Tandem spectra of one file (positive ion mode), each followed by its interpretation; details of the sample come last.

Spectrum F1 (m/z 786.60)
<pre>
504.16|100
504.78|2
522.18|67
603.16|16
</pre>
Best ion formula, uncertain: C44H85NO8P+. RT 25.2 min.

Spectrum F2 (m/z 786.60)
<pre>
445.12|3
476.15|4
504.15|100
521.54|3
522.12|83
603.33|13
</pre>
Best ion formula, uncertain: C44H85NO8P+. This scan alone may not settle the call. RT 25.3 min.

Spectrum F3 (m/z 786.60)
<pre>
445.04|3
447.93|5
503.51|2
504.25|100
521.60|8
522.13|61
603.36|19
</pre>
Best ion formula, uncertain: C44H85NO8P+. This scan alone may not settle the call. RT 25.3 min.

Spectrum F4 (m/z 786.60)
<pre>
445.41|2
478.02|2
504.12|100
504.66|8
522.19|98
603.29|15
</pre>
Best ion formula, uncertain: C44H85NO8P+. RT 25.3 min.

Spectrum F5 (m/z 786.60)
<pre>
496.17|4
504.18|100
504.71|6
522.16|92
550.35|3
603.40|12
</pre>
Best ion formula, uncertain: C44H85NO8P+. This scan alone may not settle the call. RT 25.5 min.

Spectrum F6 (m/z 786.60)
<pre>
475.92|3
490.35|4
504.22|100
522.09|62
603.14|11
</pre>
Best ion formula, uncertain: C44H85NO8P+. RT 25.6 min.

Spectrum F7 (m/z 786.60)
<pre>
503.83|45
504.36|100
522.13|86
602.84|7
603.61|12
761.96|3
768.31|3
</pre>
Best ion formula, uncertain: C44H85NO8P+. RT 25.6 min.

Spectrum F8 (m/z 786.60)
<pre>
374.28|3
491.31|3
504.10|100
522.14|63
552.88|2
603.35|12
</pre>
Best ion formula, uncertain: C44H85NO8P+. RT 25.7 min.

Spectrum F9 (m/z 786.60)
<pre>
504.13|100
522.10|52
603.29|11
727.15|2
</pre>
Best ion formula, uncertain: C44H85NO8P+. RT 25.8 min.

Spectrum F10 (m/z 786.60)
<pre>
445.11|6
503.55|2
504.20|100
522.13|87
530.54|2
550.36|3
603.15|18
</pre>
Best ion formula, uncertain: C44H85NO8P+. RT 25.8 min.

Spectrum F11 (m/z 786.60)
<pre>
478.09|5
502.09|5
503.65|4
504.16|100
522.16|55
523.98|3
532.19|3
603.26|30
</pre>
Best ion formula, uncertain: C44H85NO8P+. RT 25.9 min.

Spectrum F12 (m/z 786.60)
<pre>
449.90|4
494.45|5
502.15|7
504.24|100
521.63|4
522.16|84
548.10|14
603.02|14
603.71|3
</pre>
Best ion formula, uncertain: C44H85NO8P+. This scan alone may not settle the call. RT 26.0 min.

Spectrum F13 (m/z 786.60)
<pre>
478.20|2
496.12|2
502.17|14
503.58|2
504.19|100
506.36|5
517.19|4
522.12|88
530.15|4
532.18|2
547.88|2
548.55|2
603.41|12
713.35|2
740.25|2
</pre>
Best ion formula, uncertain: C44H85NO8P+. RT 26.0 min.

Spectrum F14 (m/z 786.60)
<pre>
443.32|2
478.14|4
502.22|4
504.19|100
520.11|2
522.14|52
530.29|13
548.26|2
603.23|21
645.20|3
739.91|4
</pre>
Best ion formula, uncertain: C44H85NO8P+. RT 26.0 min.

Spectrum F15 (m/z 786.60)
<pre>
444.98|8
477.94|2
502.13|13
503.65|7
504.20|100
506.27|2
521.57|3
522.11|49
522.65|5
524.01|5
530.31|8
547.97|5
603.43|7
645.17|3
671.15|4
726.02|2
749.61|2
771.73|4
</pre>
Best ion formula, uncertain: C44H85NO8P+. This scan alone may not settle the call. RT 26.0 min.

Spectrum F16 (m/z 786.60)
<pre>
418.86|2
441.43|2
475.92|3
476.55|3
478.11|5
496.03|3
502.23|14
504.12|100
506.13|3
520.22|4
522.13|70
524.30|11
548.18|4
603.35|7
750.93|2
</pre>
Best ion formula, uncertain: C44H85NO8P+. This scan alone may not settle the call. RT 26.1 min.

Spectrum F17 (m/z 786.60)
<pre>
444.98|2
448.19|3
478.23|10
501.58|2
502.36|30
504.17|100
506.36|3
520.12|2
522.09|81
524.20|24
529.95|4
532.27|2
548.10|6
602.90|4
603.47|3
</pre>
Best ion formula, uncertain: C44H85NO8P+. This scan alone may not settle the call. RT 26.1 min.

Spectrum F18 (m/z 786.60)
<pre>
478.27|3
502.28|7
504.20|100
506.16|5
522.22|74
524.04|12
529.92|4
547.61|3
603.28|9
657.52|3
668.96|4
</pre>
Best ion formula, uncertain: C44H85NO8P+. This scan alone may not settle the call. RT 26.1 min.

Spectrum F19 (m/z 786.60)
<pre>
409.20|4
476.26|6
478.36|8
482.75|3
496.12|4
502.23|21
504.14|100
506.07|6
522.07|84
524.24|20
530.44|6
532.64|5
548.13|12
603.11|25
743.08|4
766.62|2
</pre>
Best ion formula, uncertain: C44H85NO8P+. This scan alone may not settle the call. RT 26.1 min.

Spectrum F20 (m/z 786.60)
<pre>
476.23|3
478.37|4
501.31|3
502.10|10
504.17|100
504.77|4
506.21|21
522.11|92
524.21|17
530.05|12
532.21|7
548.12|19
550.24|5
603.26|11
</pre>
Best ion formula, uncertain: C44H85NO8P+. This scan alone may not settle the call. RT 26.1 min.

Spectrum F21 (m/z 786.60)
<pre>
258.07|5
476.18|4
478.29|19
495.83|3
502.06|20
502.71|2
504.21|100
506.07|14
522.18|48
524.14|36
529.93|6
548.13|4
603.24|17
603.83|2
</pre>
Best ion formula, uncertain: C44H85NO8P+. This scan alone may not settle the call. RT 26.2 min.

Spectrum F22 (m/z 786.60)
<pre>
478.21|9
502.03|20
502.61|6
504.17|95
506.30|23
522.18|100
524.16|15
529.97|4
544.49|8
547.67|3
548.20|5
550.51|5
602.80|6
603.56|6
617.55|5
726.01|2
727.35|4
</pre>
Best ion formula, uncertain: C44H85NO8P+. RT 26.2 min.

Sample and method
Sample origin: Homo sapiens
Preparation in this study: Lipid extraction from cultured fibroblasts; lipidomics by LC-MS.
Treatment: human cytomegalovirus infection
Material: fibroblast cells
Title: MetaboLights MTBLS652 - GNPS Infection-Induced Peroxisome Biogenesis Is a Metabolic Strategy for Herpesvirus Replication
Tags: GNPS Metabolomics MetaboLights
